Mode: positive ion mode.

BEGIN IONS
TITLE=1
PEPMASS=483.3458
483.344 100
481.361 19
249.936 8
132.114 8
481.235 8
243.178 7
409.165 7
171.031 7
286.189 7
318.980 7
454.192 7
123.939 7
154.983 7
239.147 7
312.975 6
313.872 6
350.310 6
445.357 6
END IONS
Small ions: 132.114 C5H14N3O+. RT = 636 s

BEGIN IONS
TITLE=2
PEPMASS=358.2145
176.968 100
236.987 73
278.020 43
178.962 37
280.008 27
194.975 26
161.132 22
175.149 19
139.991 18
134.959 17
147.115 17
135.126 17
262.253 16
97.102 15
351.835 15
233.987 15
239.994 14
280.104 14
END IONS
Small ions: 161.132 C12H17+. RT = 682 s

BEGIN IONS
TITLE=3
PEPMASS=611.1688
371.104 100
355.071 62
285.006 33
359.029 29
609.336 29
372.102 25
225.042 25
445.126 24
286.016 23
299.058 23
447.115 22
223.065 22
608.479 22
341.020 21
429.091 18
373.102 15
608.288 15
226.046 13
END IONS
Unassigned. RT = 684 s

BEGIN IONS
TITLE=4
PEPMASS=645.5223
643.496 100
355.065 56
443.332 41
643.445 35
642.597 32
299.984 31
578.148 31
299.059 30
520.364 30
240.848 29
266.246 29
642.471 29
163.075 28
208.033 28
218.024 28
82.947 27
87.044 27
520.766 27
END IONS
Small ions: 87.044 C4H7O2+. RT = 757 s

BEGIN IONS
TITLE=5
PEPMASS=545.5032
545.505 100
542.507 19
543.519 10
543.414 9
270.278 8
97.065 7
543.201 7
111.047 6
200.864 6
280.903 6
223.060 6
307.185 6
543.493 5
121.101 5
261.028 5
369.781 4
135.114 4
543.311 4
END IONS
Small ions: 121.101 C9H13+, 97.065 C6H9O+. RT = 767 s

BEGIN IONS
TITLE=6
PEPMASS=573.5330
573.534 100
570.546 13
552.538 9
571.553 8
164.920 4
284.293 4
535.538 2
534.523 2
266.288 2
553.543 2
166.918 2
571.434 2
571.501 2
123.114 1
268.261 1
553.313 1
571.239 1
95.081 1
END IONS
Composition C35H70N2NaO2+; not identified further. Another ion of the same compound would help confirm this. RT = 811 s

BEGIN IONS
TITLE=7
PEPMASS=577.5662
577.566 100 precursor
339.338 41 C21H43N2O+
164.919 24
341.352 21 C21H45N2O+
142.941 11
342.357 11
367.369 10 C23H47N2O+
575.380 10
322.310 8 C21H40NO+
313.322 7 C19H41N2O+
86.096 7 C5H12N+
219.212 6 C16H27+
325.326 6
210.925 5
369.358 5
280.257 5
324.322 5
314.327 4
END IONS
Ion C37H73N2O2+, likely [M+H]+ of C37H72N2O2; structure open. This scan alone may not settle the call. Estimated probability 0.72. RT = 819 s.
Candidates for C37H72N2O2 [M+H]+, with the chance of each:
CCCCCCC=CCCCCCCCC(=O)NCCCCCNC(=O)CCCCCCCCCCCCCCC (in silico) 15%
other 85%

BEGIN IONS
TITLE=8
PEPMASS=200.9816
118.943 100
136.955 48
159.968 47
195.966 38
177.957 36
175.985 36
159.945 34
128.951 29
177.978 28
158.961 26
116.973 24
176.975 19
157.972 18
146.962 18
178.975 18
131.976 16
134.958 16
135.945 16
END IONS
Likely inorganic or metal-containing ion. Estimated probability 0.80. RT = 898 s

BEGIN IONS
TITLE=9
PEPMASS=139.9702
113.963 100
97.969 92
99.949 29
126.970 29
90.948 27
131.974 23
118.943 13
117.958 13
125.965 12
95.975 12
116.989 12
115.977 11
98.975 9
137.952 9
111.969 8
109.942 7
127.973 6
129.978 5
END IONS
Likely inorganic or metal-containing ion. Estimated probability 0.80. RT = 899 s

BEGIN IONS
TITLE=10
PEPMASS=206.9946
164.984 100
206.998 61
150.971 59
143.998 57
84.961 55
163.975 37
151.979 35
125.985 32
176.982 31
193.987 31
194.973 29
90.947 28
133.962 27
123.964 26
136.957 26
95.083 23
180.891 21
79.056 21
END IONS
Likely inorganic or metal-containing ion. Estimated probability 0.65. RT = 900 s

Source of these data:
Sample origin: Mus musculus
MS platform: maXis
Preparation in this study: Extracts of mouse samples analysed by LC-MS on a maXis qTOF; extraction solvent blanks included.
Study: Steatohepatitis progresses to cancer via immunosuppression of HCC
Tags: HCC, NAFLD, NASH
